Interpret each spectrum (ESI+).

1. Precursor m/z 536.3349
# over 40%
184.0734 [C5H15NO4P+]
# 10 to 40%
86.0971 [C5H12N+] 124.9999 [C2H6O4P+] 518.3239 [C26H49NO7P+]
# up to 10%
60.0816 [C3H10N+] 104.1074 [C5H14NO+] 320.0895 334.1050 395.3308 500.3106
ID: Tentatively the lipid LPC 18:2;O (C26H50NO8P, [M+H]+). Estimated probability 0.94. CE 27.5.

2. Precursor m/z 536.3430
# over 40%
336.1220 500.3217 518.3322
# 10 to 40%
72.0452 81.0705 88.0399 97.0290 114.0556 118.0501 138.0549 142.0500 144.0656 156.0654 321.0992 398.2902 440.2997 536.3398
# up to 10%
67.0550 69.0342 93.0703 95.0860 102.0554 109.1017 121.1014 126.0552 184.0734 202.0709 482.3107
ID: Losses from the precursor: H2O to 518.3322, 2 H2O to 500.3217. By mass alone: 156.0654 C7H10NO3+, 144.0656 C6H10NO3+, 142.0500 C6H8NO3+, 138.0549 C7H8NO2+, 126.0552 C6H8NO2+, 121.1014 C9H13+, 118.0501 C4H8NO3+, 114.0556 C5H8NO2+, 109.1017 C8H13+, 102.0554 C4H8NO2+, 97.0290 C5H5O2+, 95.0860 C7H11+, 93.0703 C7H9+, 88.0399 C3H6NO2+, 81.0705 C6H9+, 69.0342 C4H5O+. No confident formula. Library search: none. CE 27.5.

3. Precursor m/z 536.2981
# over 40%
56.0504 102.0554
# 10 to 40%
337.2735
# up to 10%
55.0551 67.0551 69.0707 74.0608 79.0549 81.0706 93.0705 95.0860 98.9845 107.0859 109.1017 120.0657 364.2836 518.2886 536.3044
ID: By mass alone: 120.0657 C4H10NO3+, 102.0554 C4H8NO2+, 81.0706 C6H9+. No confident formula. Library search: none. CE 27.5.

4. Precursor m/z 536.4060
# over 40%
154.1227 [C9H16NO+] 307.2379 [C18H31N2O2+]
# 10 to 40%
171.1493 [C9H19N2O+] 289.2276 [C18H29N2O+] 536.4058 [C30H54N3O5+ precursor]
# up to 10%
56.0504 [C3H6N+] 67.0551 69.0709 81.0705 91.0546 93.0704 95.0860 109.1017 [C8H13+] 119.0859 136.1122 [C9H14N+] 137.0962 153.1386 [C9H17N2+] 166.1593 272.2003 [C18H26NO+] 290.2115 [C18H28NO2+] 306.2543 320.0917 324.2645 [C18H34N3O2+] 334.1075 336.1220 348.2550 366.2631 518.3953 [C30H52N3O4+]
ID: Ion C30H54N3O5+, likely [M+H]+ of C30H53N3O5; structure open. Estimated probability 0.83. CE 27.5.

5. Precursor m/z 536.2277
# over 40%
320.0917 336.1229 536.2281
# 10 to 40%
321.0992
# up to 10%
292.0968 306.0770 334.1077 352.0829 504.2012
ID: Formula candidates: C30H34NO8+, score 0.84. Under C30H34NO8+: main product ions: 504.2012 C29H30NO7+, 336.1229 C20H18NO4+, 320.0917 C19H14NO4+, 292.0968 C18H14NO3+. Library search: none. CE 27.5.

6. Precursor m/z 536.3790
# over 40%
83.0498 [C5H7O+] 339.2893 [C21H39O3+]
# 10 to 40%
55.0552 [C4H7+] 121.0653 [C8H9O+] 416.2960
# up to 10%
57.0708 [C4H9+] 67.0551 68.9554 71.0862 75.9809 81.0705 [C6H9+] 83.0860 85.1018 93.0703 95.0860 [C7H11+] 109.1019 114.9607 121.1013 123.1167 207.2039 277.8731 346.2516 357.2984 374.2849 427.0622 503.2131 527.3900
ID: Tentative composition C27H54NO9+. Estimated probability 0.58. CE 27.5.

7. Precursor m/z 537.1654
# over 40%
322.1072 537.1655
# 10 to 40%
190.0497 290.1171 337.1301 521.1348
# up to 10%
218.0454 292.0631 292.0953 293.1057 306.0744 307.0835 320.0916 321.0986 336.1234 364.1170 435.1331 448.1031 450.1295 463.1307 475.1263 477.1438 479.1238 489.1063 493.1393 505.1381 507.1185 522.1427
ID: Formula candidates: C31H25N2O7+, score 0.20. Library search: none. CE 27.5.

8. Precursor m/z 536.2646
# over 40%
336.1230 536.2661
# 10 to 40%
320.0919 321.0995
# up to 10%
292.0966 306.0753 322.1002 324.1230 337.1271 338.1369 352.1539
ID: Formula candidates: C31H38NO7+, score 0.83. If right, neutral C31H37NO7, [M+H]+. Under C31H38NO7+: assigned ions: 336.1230 C20H18NO4+, 320.0919 C19H14NO4+, 292.0966 C18H14NO3+. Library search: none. CE 27.5.

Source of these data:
Species named by the depositors: Coptis chinensis
Acquired on: Q Exactive
Study: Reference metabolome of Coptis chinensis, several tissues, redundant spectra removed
